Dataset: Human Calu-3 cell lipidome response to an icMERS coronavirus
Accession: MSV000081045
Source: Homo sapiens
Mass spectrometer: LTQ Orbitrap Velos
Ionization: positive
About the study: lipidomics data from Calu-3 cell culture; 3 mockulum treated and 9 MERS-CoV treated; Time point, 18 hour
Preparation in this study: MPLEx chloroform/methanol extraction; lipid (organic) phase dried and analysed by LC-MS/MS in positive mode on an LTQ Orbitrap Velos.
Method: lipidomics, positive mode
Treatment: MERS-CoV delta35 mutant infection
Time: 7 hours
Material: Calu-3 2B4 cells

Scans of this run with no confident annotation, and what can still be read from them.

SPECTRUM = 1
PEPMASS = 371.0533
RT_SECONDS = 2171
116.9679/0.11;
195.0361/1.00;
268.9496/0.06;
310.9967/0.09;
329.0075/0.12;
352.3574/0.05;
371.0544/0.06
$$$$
Reads as metal adduct ion.

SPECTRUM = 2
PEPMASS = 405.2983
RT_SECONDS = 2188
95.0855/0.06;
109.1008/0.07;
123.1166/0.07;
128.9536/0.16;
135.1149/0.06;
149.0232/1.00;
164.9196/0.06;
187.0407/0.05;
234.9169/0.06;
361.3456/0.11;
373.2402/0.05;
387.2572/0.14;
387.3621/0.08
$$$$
Tentative composition C25H41O4+. This scan alone may not settle the call.
Peak assignments: 95.0855 = C7H11+; 109.1008 = C8H13+; 123.1166 = C9H15+; 149.0232 = C8H5O3+

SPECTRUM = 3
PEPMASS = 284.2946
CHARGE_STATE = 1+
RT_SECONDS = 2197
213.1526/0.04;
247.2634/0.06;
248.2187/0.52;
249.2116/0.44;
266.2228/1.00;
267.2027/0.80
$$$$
Tentative composition C18H38NO+. This scan alone may not settle the call. Some main peaks are unassigned, so the spectrum may be mixed.
